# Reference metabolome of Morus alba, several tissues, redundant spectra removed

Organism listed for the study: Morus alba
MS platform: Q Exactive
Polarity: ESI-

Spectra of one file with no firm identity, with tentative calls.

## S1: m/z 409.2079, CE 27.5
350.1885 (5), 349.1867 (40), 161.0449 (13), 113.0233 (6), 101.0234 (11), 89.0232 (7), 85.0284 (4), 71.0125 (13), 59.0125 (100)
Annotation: Ion formula probably C18H33O10-. This spectrum alone may not be enough to confirm it.

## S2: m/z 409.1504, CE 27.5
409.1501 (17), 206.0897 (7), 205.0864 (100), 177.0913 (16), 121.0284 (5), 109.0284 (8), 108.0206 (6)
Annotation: Ion C20H25O9-, likely [M-H]- of C20H26O9; structure open. Confidence 0.88.
Peak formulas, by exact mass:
  409.1501 precursor
  205.0864 C12H13O3-

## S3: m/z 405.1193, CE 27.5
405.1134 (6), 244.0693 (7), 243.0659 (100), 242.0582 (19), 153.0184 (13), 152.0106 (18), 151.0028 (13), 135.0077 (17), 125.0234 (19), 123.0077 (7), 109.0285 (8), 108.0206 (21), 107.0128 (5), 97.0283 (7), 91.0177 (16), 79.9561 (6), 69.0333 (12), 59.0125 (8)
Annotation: Precursor loses C6H10O5 to 243.0659. Fragments with one fitting formula: 108.0206 C4H2N3O-. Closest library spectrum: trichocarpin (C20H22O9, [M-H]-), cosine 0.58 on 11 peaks; too weak to name it.

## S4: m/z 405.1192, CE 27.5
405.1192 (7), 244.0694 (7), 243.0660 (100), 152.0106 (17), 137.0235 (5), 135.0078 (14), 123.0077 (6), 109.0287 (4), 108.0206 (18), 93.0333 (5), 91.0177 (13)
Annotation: Precursor loses C6H10O5 to 243.0660. Fragments with one fitting formula: 108.0206 C4H2N3O-.

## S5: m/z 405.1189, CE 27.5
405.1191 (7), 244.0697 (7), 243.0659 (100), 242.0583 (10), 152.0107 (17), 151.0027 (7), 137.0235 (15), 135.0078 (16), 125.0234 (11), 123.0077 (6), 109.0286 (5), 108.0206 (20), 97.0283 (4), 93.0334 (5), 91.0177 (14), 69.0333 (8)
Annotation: Precursor loses C6H10O5 to 243.0659. Fragments with one fitting formula: 108.0206 C4H2N3O-. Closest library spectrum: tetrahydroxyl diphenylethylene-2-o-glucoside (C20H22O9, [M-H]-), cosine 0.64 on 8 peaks; too weak to name it.

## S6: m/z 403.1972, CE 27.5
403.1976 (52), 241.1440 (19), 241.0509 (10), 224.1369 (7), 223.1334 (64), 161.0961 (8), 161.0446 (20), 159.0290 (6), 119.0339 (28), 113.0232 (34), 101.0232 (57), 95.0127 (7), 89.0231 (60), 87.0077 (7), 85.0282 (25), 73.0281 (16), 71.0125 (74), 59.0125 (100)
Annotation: Precursor loses C6H10O5 to 241.1440, C6H12O6 to 223.1334.

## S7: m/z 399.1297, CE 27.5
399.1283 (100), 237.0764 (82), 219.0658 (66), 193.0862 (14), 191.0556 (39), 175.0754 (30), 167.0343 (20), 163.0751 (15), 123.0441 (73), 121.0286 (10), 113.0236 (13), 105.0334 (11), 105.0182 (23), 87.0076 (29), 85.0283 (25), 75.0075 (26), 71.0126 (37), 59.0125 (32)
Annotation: Ion C18H23O10-, likely [M-H]- of C18H24O10; structure open.

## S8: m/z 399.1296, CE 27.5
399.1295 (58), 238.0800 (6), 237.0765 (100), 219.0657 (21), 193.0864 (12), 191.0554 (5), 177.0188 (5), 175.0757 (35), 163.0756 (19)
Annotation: Ion C18H23O10-, likely [M-H]- of C18H24O10; structure open. Confidence 0.87.
Peak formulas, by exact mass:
  399.1295 precursor
  237.0765 C12H13O5-
  219.0657 C12H11O4-
  193.0864 C11H13O3-
  177.0188 C9H5O4-

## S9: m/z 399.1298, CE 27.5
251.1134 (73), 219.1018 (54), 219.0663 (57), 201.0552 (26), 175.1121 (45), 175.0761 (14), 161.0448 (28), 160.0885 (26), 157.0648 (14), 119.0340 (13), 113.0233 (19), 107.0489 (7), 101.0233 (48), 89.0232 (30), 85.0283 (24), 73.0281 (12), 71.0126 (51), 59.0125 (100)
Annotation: Precursor loses C6H12O6 to 219.0663. Fragments with one fitting formula: 160.0885 C9H10N3-. Formula candidates: C19H19N4O6- (96% of fragment height).

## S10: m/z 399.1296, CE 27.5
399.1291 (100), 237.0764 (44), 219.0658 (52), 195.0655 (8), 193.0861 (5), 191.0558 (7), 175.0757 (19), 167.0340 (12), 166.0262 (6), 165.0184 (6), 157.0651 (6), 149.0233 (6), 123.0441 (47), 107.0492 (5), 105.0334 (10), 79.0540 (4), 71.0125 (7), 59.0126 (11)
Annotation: Ion C18H23O10-, likely [M-H]- of C18H24O10; structure open.

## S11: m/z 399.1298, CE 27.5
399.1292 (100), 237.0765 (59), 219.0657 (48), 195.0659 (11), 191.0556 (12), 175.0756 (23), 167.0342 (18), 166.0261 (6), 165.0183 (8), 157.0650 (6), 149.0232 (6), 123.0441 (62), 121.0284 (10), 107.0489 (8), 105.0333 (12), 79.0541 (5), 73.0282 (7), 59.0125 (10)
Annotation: Ion C18H23O10-, likely [M-H]- of C18H24O10; structure open.

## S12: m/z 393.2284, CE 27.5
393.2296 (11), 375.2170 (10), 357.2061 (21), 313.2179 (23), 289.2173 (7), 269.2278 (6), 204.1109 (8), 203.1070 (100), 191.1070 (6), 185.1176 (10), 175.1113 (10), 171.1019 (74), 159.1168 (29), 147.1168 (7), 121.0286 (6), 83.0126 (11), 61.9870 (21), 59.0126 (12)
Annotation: Composition C22H33O6-; not identified further.

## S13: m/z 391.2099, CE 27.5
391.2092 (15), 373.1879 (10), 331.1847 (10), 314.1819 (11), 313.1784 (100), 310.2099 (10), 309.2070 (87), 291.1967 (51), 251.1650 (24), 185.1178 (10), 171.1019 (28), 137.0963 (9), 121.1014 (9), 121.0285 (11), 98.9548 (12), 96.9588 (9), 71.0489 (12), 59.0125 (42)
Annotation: Reads as metal adduct ion. Confidence 0.51.

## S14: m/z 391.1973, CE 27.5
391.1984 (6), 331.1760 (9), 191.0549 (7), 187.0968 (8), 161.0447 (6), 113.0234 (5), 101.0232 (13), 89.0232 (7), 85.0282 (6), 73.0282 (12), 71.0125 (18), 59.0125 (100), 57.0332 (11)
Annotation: Ion formula probably C18H31O9-. This spectrum alone may not be enough to confirm it.

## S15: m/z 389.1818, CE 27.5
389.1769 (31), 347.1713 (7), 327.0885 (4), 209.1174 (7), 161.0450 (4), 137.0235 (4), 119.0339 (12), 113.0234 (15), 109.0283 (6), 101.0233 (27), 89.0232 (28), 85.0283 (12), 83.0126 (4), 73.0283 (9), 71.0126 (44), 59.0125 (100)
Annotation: Ion formula probably C18H29O9-. This spectrum alone may not be enough to confirm it.

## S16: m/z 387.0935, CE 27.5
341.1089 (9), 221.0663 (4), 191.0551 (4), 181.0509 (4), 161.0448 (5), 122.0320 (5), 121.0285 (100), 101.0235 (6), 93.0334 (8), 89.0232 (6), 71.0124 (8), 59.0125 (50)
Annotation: Composition C16H19O11-; not identified further.

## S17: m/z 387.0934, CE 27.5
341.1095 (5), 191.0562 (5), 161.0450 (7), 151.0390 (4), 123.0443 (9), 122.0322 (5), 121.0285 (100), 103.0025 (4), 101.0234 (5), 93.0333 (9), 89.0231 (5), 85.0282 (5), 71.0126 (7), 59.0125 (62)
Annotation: Composition C16H19O11-; not identified further.

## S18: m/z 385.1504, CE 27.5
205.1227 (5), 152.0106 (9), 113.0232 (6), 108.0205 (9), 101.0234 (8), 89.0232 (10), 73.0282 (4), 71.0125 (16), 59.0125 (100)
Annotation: Ion formula probably C18H25O9-. This spectrum alone may not be enough to confirm it.

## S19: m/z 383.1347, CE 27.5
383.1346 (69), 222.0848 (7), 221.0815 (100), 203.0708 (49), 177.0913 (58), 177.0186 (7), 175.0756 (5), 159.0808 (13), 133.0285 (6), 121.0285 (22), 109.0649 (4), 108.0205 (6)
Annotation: Precursor loses C6H10O5 to 221.0815, C6H12O6 to 203.0708. Fragments with one fitting formula: 108.0205 C4H2N3O-.

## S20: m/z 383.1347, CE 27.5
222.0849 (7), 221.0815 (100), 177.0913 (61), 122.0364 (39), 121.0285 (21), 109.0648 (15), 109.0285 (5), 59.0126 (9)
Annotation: Precursor loses C6H10O5 to 221.0815. Fragments with one fitting formula: 122.0364 C5H4N3O-.

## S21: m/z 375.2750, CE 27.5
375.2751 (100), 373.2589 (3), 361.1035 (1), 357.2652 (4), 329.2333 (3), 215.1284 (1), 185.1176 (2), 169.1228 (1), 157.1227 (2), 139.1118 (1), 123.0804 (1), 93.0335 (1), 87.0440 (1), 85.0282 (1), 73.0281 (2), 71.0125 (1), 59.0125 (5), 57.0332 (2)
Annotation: Precursor loses H2O to 357.2652, C2H6O to 329.2333.

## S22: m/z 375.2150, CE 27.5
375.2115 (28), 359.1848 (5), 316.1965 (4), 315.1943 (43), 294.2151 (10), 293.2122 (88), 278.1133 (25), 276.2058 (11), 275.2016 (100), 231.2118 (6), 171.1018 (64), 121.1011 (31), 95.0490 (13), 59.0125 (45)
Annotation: Precursor loses C2H4O2 to 315.1943.

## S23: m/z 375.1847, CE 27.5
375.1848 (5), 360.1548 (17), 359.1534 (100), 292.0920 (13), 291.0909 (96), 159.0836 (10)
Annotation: Formula candidates: C20H28N2O3P- (56% of fragment height).

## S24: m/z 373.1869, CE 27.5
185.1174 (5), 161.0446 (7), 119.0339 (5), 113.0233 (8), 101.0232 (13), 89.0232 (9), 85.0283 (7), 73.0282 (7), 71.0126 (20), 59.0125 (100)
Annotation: Ion formula probably C18H29O8-. This spectrum alone may not be enough to confirm it.

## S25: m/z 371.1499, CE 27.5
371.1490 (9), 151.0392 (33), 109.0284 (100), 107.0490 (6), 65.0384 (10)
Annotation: Ion C21H23O6-, likely [M-H]- of C21H24O6; structure open.
